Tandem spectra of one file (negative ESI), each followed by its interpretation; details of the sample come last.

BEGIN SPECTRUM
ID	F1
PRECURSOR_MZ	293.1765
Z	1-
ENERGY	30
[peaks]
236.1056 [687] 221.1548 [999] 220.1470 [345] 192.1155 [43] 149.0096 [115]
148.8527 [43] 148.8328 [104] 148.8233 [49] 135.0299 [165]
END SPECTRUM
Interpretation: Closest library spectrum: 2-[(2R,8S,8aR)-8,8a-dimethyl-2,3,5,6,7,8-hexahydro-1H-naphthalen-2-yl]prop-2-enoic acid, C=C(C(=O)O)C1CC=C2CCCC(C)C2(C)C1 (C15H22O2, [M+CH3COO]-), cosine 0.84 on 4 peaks; too weak to name it. Candidate ion formulas, none certain: C17H25O4- (score 0.79, explains 52%). Eluted at 55 s.

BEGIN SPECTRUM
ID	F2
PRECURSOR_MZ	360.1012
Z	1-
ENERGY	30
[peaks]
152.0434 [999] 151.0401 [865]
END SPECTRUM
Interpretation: Ion formula C15H19O10-; adduct and structure open. The selected precursor is its M+1 isotope peak. Eluted at 47 s.

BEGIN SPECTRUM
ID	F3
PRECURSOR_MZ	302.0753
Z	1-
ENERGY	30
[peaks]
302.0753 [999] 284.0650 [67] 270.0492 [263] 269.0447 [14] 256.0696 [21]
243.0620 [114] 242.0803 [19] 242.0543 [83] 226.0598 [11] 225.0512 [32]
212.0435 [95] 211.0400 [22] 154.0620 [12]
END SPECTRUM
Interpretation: Best ion formula, uncertain: C16H13O6-. The selected precursor is its M+1 isotope peak. Eluted at 52 s.

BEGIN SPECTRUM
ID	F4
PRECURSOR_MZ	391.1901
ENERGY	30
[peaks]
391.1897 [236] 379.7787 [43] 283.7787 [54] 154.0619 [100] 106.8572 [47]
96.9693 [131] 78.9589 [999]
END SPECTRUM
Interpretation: Best ion formula, uncertain: C18H32O7P-. Eluted at 53 s.
Peaks: 78.9589 O3P-; 96.9693 H2O4P-; 391.1897 C18H32O7P- (precursor)

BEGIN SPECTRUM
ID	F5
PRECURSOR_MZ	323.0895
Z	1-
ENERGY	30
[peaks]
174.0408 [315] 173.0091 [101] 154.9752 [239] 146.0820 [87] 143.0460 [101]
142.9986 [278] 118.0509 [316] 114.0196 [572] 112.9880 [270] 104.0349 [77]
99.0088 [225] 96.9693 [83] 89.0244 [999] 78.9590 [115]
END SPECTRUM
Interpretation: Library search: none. Candidate ion formulas, none certain: C14H15N2O7- (score 0.61, explains 83%). If right, neutral C14H16N2O7, [M-H]-. If C14H15N2O7-: main product ions: 174.0408 C6H8NO5-, 173.0091 C6H5O6-, 143.0460 C5H7N2O3-, 142.9986 C5H3O5-, 118.0509 C4H8NO3-, 114.0196 C4H4NO3-, 112.9880 C4HO4-, 104.0349 C3H6NO3-, 99.0088 C4H3O3-, 89.0244 C3H5O3-. The spectrum may be mixed. Eluted at 42 s.

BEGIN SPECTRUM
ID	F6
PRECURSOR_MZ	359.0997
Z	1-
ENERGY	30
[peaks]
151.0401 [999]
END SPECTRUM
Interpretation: [M+HCOO]- of C14H18O8; a weak lead is COC(=O)c1ccc(OC2OC(CO)C(O)C(O)C2O)cc1 or something close to it. Likely class: Organooxygen compounds. Eluted at 47 s.
Candidates for C14H18O8 [M+HCOO]-, with the chance of each: COC(=O)c1ccc(OC2OC(CO)C(O)C(O)C2O)cc1, p=0.51; COC(=O)c1cccc(OC2OC(CO)C(O)C(O)C2O)c1, p=0.03; something else, p=0.46
Peaks: 151.0401 C8H7O3-

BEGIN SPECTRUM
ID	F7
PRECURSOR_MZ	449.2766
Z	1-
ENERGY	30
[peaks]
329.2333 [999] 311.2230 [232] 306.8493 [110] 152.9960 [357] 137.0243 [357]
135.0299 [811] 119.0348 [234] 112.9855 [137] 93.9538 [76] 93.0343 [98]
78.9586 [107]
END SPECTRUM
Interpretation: Best ion formula, uncertain: C22H41O9-. Eluted at 56 s.
Peaks: 93.0343 C6H5O-; 119.0348 C4H7O4-; 135.0299 C4H7O5-; 137.0243 C7H5O3-; 311.2230 C18H31O4-; 329.2333 C18H33O5-

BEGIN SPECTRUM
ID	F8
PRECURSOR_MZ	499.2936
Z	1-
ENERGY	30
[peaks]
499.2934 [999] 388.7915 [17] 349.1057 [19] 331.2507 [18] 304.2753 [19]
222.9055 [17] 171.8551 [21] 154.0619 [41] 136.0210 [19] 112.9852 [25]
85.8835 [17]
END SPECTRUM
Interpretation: Best ion formula, uncertain: C26H44NO6S-. The selected precursor is its M+1 isotope peak. Eluted at 60 s.

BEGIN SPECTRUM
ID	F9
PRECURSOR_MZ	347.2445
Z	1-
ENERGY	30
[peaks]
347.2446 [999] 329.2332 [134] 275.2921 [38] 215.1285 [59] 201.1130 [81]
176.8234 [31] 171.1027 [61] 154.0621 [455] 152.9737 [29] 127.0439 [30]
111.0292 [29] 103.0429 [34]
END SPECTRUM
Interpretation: Ion C18H35O6-, likely [M-H]- of C18H36O6; structure open. Eluted at 56 s.

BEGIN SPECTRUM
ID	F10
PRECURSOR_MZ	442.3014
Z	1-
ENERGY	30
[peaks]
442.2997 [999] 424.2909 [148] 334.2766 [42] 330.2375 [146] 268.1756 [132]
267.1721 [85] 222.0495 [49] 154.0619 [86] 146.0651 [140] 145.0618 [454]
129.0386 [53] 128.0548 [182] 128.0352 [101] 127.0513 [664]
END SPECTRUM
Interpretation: Ion C23H41N2O6-, likely [M-H]- of C23H42N2O6; structure open. Likely class: Carboxylic acids and derivatives. The selected precursor is its M+1 isotope peak. Eluted at 58 s.

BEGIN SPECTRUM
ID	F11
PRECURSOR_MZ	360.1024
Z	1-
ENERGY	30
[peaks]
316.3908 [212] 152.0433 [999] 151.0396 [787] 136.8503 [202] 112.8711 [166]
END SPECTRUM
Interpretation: Ion formula C15H19O10-; adduct and structure open. The selected precursor is its M+1 isotope peak. Eluted at 55 s.

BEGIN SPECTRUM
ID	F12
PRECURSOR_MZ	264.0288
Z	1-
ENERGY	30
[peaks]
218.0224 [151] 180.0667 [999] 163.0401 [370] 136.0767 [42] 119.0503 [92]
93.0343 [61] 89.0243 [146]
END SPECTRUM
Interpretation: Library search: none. Candidate ion formulas, none certain: C9H11ClNO6- (score 0.34, explains 81%). Neutral losses: CH2O2 to 218.0224. Eluted at 45 s.

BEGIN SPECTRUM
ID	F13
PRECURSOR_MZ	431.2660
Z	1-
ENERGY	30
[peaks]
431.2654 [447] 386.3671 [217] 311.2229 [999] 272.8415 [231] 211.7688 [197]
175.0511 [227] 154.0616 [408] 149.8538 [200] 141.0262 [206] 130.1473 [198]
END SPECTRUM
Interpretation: Best ion formula, uncertain: C22H39O8-. A better scan would help confirm this. Much of the strong signal is not assigned to this ion. Eluted at 58 s.

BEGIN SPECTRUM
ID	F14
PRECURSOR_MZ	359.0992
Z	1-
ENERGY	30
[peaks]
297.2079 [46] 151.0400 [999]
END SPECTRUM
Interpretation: [M+HCOO]- of C14H18O8; a weak lead is COC(=O)c1ccc(OC2OC(CO)C(O)C(O)C2O)cc1 or something close to it. Eluted at 54 s.
Candidates for C14H18O8 [M+HCOO]-, with the chance of each: COC(=O)c1ccc(OC2OC(CO)C(O)C(O)C2O)cc1, p=0.66; something else, p=0.34
Peaks: 151.0400 C8H7O3-

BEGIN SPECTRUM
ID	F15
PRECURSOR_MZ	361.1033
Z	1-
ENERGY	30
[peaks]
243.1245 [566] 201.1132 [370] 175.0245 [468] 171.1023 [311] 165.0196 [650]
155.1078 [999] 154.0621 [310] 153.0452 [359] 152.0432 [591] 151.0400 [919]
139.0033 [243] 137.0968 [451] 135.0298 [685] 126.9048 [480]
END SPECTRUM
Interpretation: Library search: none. Candidate ion formulas, none certain: C10H22N2O10P- (score 0.21, explains 85%). The spectrum may be mixed. Eluted at 47 s.

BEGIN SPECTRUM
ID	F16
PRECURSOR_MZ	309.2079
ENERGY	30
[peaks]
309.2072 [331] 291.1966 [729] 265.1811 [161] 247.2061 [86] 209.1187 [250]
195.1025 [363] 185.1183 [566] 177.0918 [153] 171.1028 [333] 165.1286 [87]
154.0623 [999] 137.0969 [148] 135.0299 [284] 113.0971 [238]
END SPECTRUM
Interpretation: Ion formula C18H29O4-; adduct and structure open. Eluted at 55 s.
Peaks: 113.0971 C7H13O-; 137.0969 C9H13O-; 165.1286 C11H17O-; 171.1028 C9H15O3-; 177.0918 C11H13O2-; 185.1183 C10H17O3-; 195.1025 C11H15O3-; 209.1187 C12H17O3-; 247.2061 C17H27O- loss of CH2O3; 265.1811 C16H25O3- loss of C2H4O; 291.1966 C18H27O3- loss of H2O; 309.2072 C18H29O4- (precursor)

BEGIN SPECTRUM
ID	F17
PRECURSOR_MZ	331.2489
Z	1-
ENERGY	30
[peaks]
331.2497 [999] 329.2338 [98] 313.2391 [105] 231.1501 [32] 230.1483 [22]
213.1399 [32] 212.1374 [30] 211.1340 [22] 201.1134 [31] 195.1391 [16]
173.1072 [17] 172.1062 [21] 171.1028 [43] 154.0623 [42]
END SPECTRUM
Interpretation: Ion C18H35O5-, likely [M-H]- of C18H36O5; structure open. Eluted at 50 s.

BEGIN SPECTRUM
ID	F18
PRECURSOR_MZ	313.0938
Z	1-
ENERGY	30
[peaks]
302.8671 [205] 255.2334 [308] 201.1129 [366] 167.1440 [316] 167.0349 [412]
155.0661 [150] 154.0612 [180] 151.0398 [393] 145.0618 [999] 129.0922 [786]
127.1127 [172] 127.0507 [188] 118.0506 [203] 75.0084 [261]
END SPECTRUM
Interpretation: Ion formula C14H17O8-; adduct and structure open. Another ion of the same compound would help confirm this. The spectrum may be mixed. Eluted at 48 s.

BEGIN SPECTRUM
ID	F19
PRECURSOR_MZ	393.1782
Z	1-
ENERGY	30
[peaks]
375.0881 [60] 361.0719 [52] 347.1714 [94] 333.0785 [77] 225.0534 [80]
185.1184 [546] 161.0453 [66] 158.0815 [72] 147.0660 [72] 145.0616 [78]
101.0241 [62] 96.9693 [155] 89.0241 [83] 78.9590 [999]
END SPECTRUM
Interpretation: Best ion formula, uncertain: C17H29O10-. Eluted at 44 s.

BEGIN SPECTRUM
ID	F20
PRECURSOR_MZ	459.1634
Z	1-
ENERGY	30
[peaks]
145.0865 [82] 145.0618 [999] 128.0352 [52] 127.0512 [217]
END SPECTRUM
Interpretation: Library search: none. Candidate ion formulas, none certain: C19H27N2O11- (score 0.63, explains 67%). If right, neutral C19H28N2O11, [M-H]-. If C19H27N2O11-: peaks explained: 145.0865 C7H13O3-, 145.0618 C5H9N2O3-, 128.0352 C5H6NO3-, 127.0512 C5H7N2O2-. Eluted at 49 s.

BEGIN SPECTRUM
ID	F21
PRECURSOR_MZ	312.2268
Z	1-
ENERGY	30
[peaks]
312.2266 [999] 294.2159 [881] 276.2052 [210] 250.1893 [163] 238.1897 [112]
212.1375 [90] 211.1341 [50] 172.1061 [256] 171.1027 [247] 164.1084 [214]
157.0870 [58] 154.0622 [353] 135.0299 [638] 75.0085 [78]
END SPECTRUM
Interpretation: Ion formula C18H31O4-; adduct and structure open. The selected precursor is its M+1 isotope peak. Eluted at 58 s.

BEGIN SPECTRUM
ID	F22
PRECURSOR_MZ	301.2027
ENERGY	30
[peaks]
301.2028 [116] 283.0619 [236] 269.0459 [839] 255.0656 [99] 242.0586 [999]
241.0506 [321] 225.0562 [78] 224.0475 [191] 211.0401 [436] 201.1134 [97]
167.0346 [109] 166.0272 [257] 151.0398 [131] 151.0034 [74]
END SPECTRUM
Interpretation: Best ion formula, uncertain: C16H29O5-. A better scan would help confirm this. The spectrum may be mixed. Eluted at 58 s.

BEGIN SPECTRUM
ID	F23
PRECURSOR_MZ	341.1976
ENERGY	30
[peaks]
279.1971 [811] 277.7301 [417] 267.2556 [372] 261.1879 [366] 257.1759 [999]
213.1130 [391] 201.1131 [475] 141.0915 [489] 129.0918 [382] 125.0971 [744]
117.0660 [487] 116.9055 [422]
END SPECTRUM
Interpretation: Best ion formula, uncertain: C18H29O6-. Eluted at 55 s.
Peaks: 125.0971 C8H13O-; 129.0918 C7H13O2-; 141.0915 C8H13O2-; 201.1131 C10H17O4-; 213.1130 C11H17O4-; 257.1759 C14H25O4- loss of C4H4O2; 279.1971 C17H27O3- loss of CH2O3

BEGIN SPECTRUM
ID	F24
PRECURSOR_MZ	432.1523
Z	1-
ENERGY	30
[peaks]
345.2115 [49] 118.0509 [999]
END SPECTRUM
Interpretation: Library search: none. Candidate ion formulas, none certain: C18H26NO11- (score 0.72, explains 41%). If right, neutral C18H27NO11, [M-H]-. Eluted at 49 s.

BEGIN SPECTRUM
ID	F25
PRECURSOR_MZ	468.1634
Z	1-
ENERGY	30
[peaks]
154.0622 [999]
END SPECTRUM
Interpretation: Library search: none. No confident formula. Eluted at 53 s.

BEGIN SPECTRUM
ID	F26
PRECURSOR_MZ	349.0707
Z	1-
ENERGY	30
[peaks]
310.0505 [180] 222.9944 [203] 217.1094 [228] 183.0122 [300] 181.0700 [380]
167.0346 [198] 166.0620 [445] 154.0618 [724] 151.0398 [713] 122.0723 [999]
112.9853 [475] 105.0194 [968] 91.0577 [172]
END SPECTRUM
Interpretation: Best ion formula, uncertain: C14H18ClO8-. A better scan would help confirm this. Eluted at 45 s.

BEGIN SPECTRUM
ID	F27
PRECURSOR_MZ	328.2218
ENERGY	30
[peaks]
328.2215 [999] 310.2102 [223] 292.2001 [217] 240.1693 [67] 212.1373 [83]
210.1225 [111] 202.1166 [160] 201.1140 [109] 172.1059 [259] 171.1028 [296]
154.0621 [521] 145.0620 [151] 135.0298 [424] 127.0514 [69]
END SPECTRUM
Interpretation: Ion formula C18H31O5-; adduct and structure open. The selected precursor is its M+1 isotope peak. Eluted at 49 s.

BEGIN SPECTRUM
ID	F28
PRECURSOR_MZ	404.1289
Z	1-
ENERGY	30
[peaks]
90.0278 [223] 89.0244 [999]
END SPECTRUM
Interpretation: Ion formula C17H23O11-; adduct and structure open. The selected precursor is its M+1 isotope peak. Eluted at 47 s.

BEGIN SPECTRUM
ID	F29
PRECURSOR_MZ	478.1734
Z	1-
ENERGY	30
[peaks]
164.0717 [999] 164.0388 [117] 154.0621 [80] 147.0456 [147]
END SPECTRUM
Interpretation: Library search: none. No confident formula. Eluted at 47 s.

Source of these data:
Source: Helicoverpa armigera
Instrument: Thermo Fusion Tribrid Orbitrap
Time: mid response (12-24 h)
Method: negative mode
Treatment: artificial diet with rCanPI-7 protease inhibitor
Material: whole larvae
Medium: artificial diet
Sample: sample source: Mid
Dataset: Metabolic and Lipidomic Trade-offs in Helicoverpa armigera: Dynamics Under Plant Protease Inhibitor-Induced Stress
